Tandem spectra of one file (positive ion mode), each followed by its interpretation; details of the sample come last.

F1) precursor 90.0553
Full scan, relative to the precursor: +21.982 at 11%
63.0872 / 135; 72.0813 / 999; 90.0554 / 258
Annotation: Composition C3H8NO2+; not identified further. This scan alone may not settle the call. Some main peaks are unassigned, so the spectrum may be mixed. Retention 8.3 min. Energy setting: 35.

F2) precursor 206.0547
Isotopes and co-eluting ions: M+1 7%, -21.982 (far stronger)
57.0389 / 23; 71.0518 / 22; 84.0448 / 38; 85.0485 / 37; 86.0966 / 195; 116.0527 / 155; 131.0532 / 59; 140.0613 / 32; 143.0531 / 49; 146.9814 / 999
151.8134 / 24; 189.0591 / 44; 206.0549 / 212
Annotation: Likely Phosphocholine, C[N+](C)(C)CCOP(=O)([O-])O (C5H14NO4P, [M+Na]+). Class: Organic phosphoric acids and derivatives. This scan alone may not settle the call. Retention 8.3 min. Energy setting: 35.
Structure candidates for C5H14NO4P [M+Na]+, most likely first: 0.83 Phosphocholine, C[N+](C)(C)CCOP(=O)([O-])O | 0.17 something else
Peak assignments: m/z 86.0966 C5H12N+ | m/z 146.9814 C2H5NaO4P+ loss of C3H9N | m/z 206.0549 precursor

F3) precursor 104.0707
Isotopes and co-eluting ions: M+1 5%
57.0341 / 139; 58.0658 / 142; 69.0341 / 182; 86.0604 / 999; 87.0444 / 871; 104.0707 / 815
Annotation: Likely gamma-Aminobutyric acid, NCCCC(=O)O (C4H9NO2, [M+H]+). Retention 8.4 min. Energy setting: 35.
Structure candidates for C4H9NO2 [M+H]+, most likely first: 0.73 gamma-Aminobutyric acid, NCCCC(=O)O | 0.27 something else
Peak assignments: m/z 57.0341 C3H5O+ loss of CH5NO | m/z 58.0658 C3H8N+ loss of CH2O2 | m/z 69.0341 C4H5O+ loss of H2O + NH3 | m/z 86.0604 C4H8NO+ loss of H2O | m/z 87.0444 C4H7O2+ loss of NH3 | m/z 104.0707 precursor

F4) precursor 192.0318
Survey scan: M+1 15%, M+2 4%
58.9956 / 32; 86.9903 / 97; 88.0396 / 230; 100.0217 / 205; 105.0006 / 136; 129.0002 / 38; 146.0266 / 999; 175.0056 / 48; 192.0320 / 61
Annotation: [M+H]+ of C6H9NO4S; best candidate, uncertain: 2-methyl-1,3-thiazolidine-2,4-dicarboxylic acid, CC1(C(=O)O)NC(C(=O)O)CS1. Retention 8.4 min. Energy setting: 35.
Structure candidates for C6H9NO4S [M+H]+, most likely first: 0.50 2-methyl-1,3-thiazolidine-2,4-dicarboxylic acid, CC1(C(=O)O)NC(C(=O)O)CS1 | 0.08 2-(carboxymethyl)-1,3-thiazolidine-4-carboxylic acid, O=C(O)CC1NC(C(=O)O)CS1 | 0.05 2-methyl-1,3-thiazolidine-2,5-dicarboxylic acid, CC1(C(=O)O)NCC(C(=O)O)S1 | 0.04 thiomorpholine-3,5-dicarboxylic acid, O=C(O)C1CSCC(C(=O)O)N1 | 0.33 something else
Peak assignments: m/z 86.9903 C3H3OS+ | m/z 88.0396 C3H6NO2+ | m/z 100.0217 C4H6NS+ loss of C2H4O4 | m/z 105.0006 C3H5O2S+ loss of C3H5NO2 | m/z 146.0266 C5H8NO2S+ loss of CH2O2 | m/z 175.0056 C6H7O4S+ loss of NH3 | m/z 192.0320 precursor

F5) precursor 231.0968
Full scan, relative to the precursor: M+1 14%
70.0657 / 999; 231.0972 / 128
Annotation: Tentatively H-Pro-Asp-OH, O=C(O)CC(NC(=O)C1CCCN1)C(=O)O or a related isomer (C9H14N2O5, [M+H]+). Retention 8.5 min. Energy setting: 35.
Structure candidates for C9H14N2O5 [M+H]+, most likely first: 0.53 H-Pro-Asp-OH, O=C(O)CC(NC(=O)C1CCCN1)C(=O)O | 0.47 something else
Peak assignments: m/z 70.0657 C4H8N+ | m/z 231.0972 precursor

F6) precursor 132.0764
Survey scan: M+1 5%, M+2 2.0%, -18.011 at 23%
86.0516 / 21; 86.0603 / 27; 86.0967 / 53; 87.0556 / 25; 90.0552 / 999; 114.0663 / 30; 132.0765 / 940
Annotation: [M+H]+ of C4H9N3O2; best candidate, uncertain: Creatine, CN(CC(=O)O)C(=N)N. Class: Carboxylic acids and derivatives. Retention 8.5 min. Energy setting: 35.
Structure candidates for C4H9N3O2 [M+H]+, most likely first: 0.68 Creatine, CN(CC(=O)O)C(=N)N | 0.32 something else
Peak assignments: m/z 90.0552 C3H8NO2+ loss of CH2N2 | m/z 132.0765 precursor

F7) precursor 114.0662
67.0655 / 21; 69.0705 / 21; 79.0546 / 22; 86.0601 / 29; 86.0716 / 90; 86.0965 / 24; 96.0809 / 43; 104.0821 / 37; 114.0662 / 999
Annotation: [M+H]+ of C4H7N3O; probably Creatinine, CN1CC(=O)NC1=N or a near isomer. Retention 8.5 min. Energy setting: 35.

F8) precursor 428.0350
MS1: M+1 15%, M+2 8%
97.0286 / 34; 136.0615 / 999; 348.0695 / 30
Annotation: [M+H]+ of C10H15N5O10P2; best candidate, uncertain: Adenosine 5'-diphosphate, Nc1ncnc2c1ncn2C1OC(COP(=O)(O)OP(=O)(O)O)C(O)C1O. Retention 8.6 min. Energy setting: 35.
Structure candidates for C10H15N5O10P2 [M+H]+, most likely first: 0.69 Adenosine 5'-diphosphate, Nc1ncnc2c1ncn2C1OC(COP(=O)(O)OP(=O)(O)O)C(O)C1O | 0.05 Adenosine 3',5'-diphosphate, Nc1ncnc2c1ncn2C1OC(COP(=O)(O)O)C(OP(=O)(O)O)C1O | 0.26 something else

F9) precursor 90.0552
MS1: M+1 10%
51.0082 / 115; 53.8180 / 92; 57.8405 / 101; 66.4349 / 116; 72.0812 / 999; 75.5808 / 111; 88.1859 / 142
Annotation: Composition C3H8NO2+; not identified further. This scan alone may not settle the call. Some main peaks are unassigned, so the spectrum may be mixed. Retention 8.7 min. Energy setting: 35.

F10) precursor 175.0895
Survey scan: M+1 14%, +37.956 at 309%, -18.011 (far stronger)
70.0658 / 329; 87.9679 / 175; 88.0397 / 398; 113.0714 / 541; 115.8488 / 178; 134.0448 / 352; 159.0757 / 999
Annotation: Low-mass fragments fit 113.0714 C5H9N2O+, 70.0658 C4H8N+. Retention 8.7 min. Energy setting: 35.

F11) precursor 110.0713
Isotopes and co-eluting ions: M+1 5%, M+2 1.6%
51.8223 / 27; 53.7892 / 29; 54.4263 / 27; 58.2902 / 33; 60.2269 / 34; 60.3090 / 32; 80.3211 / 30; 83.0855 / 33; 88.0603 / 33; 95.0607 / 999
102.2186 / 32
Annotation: Composition C5H8N3+; not identified further. Retention 8.7 min. Energy setting: 35.

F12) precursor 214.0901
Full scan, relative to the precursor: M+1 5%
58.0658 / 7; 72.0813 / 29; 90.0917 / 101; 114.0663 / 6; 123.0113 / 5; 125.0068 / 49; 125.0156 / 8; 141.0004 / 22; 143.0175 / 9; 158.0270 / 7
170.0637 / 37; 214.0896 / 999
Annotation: Best ion formula, uncertain: C7H18NO4S+. The selected precursor is its M+2 isotope peak. Retention 8.7 min. Energy setting: 35.

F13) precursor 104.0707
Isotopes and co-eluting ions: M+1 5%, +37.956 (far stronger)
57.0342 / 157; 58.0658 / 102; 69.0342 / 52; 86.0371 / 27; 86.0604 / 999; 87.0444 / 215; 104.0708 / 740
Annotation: [M+H]+ of C4H9NO2; best candidate, uncertain: 3-aminoisobutanoic acid, CC(CN)C(=O)O. Retention 8.8 min. Energy setting: 35.
Structure candidates for C4H9NO2 [M+H]+, most likely first: 0.62 3-aminoisobutanoic acid, CC(CN)C(=O)O | 0.38 something else
Peak assignments: m/z 57.0342 C3H5O+ loss of CH5NO | m/z 58.0658 C3H8N+ loss of CH2O2 | m/z 69.0342 C4H5O+ loss of H2O + NH3 | m/z 86.0604 C4H8NO+ loss of H2O | m/z 87.0444 C4H7O2+ loss of NH3 | m/z 104.0708 precursor

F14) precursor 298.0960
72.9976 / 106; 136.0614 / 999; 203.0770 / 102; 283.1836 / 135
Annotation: Best ion formula, uncertain: C11H16N5O3S+. Retention 8.8 min. Energy setting: 35.
Structure candidates for C11H15N5O3S [M+H]+, most likely first: 0.32 5'-methylthioadenosine, CSCC1OC(n2cnc3c(N)ncnc32)C(O)C1O | 0.68 something else
Peak assignments: m/z 136.0614 C5H6N5+

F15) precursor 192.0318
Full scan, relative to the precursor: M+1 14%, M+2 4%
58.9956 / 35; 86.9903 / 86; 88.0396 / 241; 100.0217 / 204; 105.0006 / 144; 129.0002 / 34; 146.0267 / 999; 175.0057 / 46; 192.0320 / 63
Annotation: [M+H]+ of C6H9NO4S; best candidate, uncertain: 2-methyl-1,3-thiazolidine-2,4-dicarboxylic acid, CC1(C(=O)O)NC(C(=O)O)CS1. Retention 8.8 min. Energy setting: 35.
Structure candidates for C6H9NO4S [M+H]+, most likely first: 0.50 2-methyl-1,3-thiazolidine-2,4-dicarboxylic acid, CC1(C(=O)O)NC(C(=O)O)CS1 | 0.08 2-(carboxymethyl)-1,3-thiazolidine-4-carboxylic acid, O=C(O)CC1NC(C(=O)O)CS1 | 0.05 2-methyl-1,3-thiazolidine-2,5-dicarboxylic acid, CC1(C(=O)O)NCC(C(=O)O)S1 | 0.04 thiomorpholine-3,5-dicarboxylic acid, O=C(O)C1CSCC(C(=O)O)N1 | 0.33 something else
Peak assignments: m/z 86.9903 C3H3OS+ | m/z 88.0396 C3H6NO2+ | m/z 100.0217 C4H6NS+ loss of C2H4O4 | m/z 105.0006 C3H5O2S+ loss of C3H5NO2 | m/z 146.0267 C5H8NO2S+ loss of CH2O2 | m/z 175.0057 C6H7O4S+ loss of NH3 | m/z 192.0320 precursor

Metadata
Organism or sample type: Mus musculus
Mass spectrometer: Thermo Q Exactive Orbitrap
Preparation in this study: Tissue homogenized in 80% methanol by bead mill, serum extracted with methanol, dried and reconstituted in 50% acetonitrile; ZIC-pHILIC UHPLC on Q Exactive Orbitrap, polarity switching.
Genotype: wild type dam
Treatment: 13C-glucose infusion of dam for 3 hours
Health: normal pregnancy (euglycemic)
Time: embryonic day 10
Material: fetal brain
Project: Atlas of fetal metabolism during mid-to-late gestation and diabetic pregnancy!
